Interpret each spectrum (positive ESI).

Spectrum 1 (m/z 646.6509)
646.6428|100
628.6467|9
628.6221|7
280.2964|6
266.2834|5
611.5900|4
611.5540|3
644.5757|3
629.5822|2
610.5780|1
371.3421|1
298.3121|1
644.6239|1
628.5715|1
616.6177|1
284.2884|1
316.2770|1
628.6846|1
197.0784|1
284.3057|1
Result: Reads as inorganic or metal-containing ion. Observed at 529 s.

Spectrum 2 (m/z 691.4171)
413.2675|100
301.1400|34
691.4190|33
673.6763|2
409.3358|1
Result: Tentative composition C40H60NaO8+. Observed at 533 s.
Peak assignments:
  m/z 301.1400 C16H22NaO4+
  m/z 691.4190 precursor

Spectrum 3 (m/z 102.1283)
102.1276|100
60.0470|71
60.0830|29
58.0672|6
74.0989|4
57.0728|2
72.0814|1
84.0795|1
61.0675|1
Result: Tentative composition C6H16N+. Observed at 534 s.

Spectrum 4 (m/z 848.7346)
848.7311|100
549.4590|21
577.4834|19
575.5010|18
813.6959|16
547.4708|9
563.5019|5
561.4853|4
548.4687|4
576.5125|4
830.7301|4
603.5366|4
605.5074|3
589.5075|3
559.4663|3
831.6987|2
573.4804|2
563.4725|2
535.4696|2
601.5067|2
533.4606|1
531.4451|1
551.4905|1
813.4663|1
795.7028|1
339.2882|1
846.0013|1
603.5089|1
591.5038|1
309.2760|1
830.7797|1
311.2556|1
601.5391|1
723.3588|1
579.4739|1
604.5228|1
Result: Tentative composition C52H98NO7+. Observed at 538 s.
Peak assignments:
  m/z 339.2882 C21H39O3+
  m/z 535.4696 C34H63O4+
  m/z 547.4708 C35H63O4+
  m/z 548.4687 C34H62NO4+
  m/z 561.4853 C36H65O4+
  m/z 563.5019 C36H67O4+
  m/z 575.5010 C37H67O4+
  m/z 576.5125 C37H68O4+•
  m/z 577.4834 C36H65O5+
  m/z 589.5075 C37H67NO4+•
  m/z 601.5391 C36H73O6+
  m/z 603.5366 C39H71O4+
  m/z 795.7028 C49H95O7+ (loss of C3H3N)
  m/z 813.6959 C52H93O6+ (loss of H2O + NH3)
  m/z 848.7311 precursor

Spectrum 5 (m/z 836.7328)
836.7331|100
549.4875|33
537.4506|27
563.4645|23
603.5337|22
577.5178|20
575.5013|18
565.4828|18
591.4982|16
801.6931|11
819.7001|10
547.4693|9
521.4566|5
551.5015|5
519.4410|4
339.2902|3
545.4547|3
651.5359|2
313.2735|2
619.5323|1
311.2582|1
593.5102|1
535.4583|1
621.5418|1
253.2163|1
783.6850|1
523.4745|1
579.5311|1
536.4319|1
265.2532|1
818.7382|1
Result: Ion C51H98NO7+, likely [M+NH4]+ of C51H94O7; structure open. Observed at 546 s.
Peak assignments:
  m/z 313.2735 C19H37O3+
  m/z 339.2902 C21H39O3+
  m/z 519.4410 C33H59O4+
  m/z 521.4566 C33H61O4+
  m/z 537.4506 C33H61O5+
  m/z 547.4693 C35H63O4+
  m/z 549.4875 C35H65O4+
  m/z 551.5015 C35H67O4+
  m/z 563.4645 C35H63O5+
  m/z 565.4828 C35H65O5+
  m/z 575.5013 C37H67O4+
  m/z 577.5178 C37H69O4+
  m/z 591.4982 C37H67O5+
  m/z 603.5337 C39H71O4+
  m/z 801.6931 C51H93O6+ (loss of H2O + NH3)
  m/z 836.7331 precursor

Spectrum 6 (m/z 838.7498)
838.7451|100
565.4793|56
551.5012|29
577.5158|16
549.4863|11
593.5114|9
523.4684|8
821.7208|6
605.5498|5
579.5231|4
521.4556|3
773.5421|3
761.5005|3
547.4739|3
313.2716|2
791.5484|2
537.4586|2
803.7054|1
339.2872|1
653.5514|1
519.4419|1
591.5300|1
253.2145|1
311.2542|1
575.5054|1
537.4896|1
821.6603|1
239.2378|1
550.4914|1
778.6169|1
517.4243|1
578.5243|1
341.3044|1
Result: Tentative composition C51H100NO7+. Observed at 563 s.
Peak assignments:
  m/z 521.4556 C33H61O4+
  m/z 549.4863 C35H65O4+
  m/z 551.5012 C35H67O4+
  m/z 565.4793 C35H65O5+
  m/z 577.5158 C37H69O4+
  m/z 593.5114 C37H69O5+
  m/z 605.5498 C39H73O4+
  m/z 821.7208 C51H97O7+ (loss of NH3)
  m/z 838.7451 precursor

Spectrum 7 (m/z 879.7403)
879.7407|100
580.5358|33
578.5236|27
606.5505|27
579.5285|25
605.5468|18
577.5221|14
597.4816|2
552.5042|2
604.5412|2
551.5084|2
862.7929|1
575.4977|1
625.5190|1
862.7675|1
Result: Tentative composition C55H100NaO6+. This spectrum alone may not be enough to confirm it. Observed at 688 s.

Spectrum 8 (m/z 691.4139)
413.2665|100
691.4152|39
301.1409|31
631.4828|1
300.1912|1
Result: Tentative composition C40H60NaO8+. Observed at 695 s.
Peak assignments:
  m/z 301.1409 C16H22NaO4+
  m/z 691.4152 precursor

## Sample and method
Sample: method: positive mode QTOF lipidomics; run type: pooled QC
Data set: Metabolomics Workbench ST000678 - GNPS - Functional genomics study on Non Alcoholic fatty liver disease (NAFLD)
